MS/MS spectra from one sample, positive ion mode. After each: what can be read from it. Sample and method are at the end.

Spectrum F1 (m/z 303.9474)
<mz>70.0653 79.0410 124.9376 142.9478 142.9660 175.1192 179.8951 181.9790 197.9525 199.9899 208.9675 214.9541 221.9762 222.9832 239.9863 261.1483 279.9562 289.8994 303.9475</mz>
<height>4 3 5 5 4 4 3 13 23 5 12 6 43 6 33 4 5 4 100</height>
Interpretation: Reads as inorganic or metal-containing ion. Elutes at 19 s.

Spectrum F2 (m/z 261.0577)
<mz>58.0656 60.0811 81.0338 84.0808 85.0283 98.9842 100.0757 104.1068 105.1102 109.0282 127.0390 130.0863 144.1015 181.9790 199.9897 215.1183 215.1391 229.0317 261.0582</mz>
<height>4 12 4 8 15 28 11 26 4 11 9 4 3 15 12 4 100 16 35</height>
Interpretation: C8H14NaO8+; most likely C8H14O8 as [M+Na]+. No structure assigned. Elutes at 19 s.

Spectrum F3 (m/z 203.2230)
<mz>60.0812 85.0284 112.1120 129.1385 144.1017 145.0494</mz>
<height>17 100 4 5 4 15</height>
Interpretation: The ion is C10H27N4+. Some main peaks are unassigned, so the spectrum may be mixed. Elutes at 19 s.

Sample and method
Sample origin: Mus musculus
MS platform: Q Exactive
Study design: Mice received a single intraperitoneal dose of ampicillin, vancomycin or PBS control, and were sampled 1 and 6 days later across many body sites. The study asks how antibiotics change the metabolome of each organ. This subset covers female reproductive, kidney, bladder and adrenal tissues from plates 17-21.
Sex: female
Method: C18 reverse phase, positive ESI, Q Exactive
Extract: methanol-water (1:1)
Material: uterus
Title: ABX 3D Mouse Plates 17-21
Keywords: Antibiotics, mouse models
